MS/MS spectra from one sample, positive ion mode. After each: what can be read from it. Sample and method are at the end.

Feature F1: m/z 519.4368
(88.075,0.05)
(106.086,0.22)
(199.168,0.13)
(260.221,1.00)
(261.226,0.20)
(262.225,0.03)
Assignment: Possibly a dimer of the ion at 260.221. Small ions: 106.086 C4H12NO2+, 88.075 C4H10NO+. tR 4.7 min.

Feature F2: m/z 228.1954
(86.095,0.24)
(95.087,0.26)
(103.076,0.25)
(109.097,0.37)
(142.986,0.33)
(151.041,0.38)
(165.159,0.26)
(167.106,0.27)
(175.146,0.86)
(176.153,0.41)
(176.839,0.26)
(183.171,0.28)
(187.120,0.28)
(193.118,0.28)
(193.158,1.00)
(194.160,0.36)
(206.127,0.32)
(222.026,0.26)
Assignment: Ion formula C13H26NO2+; adduct and structure open. Some main peaks are unassigned, so the spectrum may be mixed. tR 4.4 min.

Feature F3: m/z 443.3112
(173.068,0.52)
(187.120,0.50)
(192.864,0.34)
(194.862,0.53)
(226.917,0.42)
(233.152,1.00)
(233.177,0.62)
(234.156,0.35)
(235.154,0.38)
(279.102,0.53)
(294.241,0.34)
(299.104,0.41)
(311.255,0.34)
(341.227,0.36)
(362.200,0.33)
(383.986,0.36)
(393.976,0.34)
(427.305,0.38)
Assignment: Ion formula probably C26H44NaO4+. Another ion of the same compound would help confirm this. Some main peaks are unassigned, so the spectrum may be mixed. tR 4.5 min.

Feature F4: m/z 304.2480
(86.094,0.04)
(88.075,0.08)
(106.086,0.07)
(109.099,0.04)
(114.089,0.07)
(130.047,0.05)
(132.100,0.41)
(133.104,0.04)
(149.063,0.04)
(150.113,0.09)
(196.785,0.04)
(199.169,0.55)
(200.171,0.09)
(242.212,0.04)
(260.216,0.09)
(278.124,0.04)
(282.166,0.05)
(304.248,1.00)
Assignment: Ion formula probably C16H34NO4+. tR 4.6 min.
Peak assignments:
- m/z 88.075 C4H10NO+
- m/z 106.086 C4H12NO2+
- m/z 150.113 C6H16NO3+
- m/z 199.169 C12H23O2+
- m/z 242.212 C14H28NO2+ loss of C2H6O2
- m/z 304.248 C16H34NO4+ (precursor)

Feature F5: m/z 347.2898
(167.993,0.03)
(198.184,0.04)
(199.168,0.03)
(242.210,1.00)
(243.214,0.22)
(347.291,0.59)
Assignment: Tentative formulas, best first: C18H39N2O4+, score 0.21. tR 4.2 min.

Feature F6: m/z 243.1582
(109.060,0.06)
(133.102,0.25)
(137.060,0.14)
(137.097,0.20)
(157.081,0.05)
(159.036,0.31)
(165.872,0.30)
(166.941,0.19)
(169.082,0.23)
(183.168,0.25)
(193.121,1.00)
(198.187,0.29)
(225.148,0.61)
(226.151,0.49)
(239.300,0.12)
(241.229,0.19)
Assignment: Ion formula probably C13H23O4+. Another ion of the same compound would help confirm this. Some main peaks are unassigned, so the spectrum may be mixed. tR 4.4 min.

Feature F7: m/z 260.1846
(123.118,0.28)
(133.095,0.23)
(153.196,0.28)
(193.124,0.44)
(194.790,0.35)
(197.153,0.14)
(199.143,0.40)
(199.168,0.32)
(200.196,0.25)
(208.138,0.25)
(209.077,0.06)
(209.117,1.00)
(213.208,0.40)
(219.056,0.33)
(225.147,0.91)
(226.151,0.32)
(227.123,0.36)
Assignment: Tentative formulas, best first: C13H26NO4+, score 0.14. Mass differences fit H2O + NH3 to 225.147. Small ions: 123.118 C9H15+. tR 4.4 min.

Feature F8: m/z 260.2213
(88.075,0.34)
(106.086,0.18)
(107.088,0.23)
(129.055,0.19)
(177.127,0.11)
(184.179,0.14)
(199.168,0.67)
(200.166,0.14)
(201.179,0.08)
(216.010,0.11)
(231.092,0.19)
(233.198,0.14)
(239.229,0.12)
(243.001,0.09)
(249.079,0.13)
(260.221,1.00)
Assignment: Ion C14H30NO3+, likely [M+H]+ of C14H29NO3; structure open. tR 4.6 min.
Peak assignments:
- m/z 88.075 C4H10NO+
- m/z 106.086 C4H12NO2+
- m/z 129.055 C6H9O3+
- m/z 199.168 C12H23O2+ loss of C2H7NO
- m/z 260.221 C14H30NO3+ (precursor)
Chance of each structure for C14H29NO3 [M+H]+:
- N,N-bis(2-hydroxyethyl)decanamide, CCCCCCCCCC(=O)N(CCO)CCO: 0.46
- none of these: 0.54

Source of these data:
Study organism: Homo sapiens
Instrument: maXis
Sample metadata: material: personal beauty product; method: UPLC-Q-TOF maXis positive mode
Study: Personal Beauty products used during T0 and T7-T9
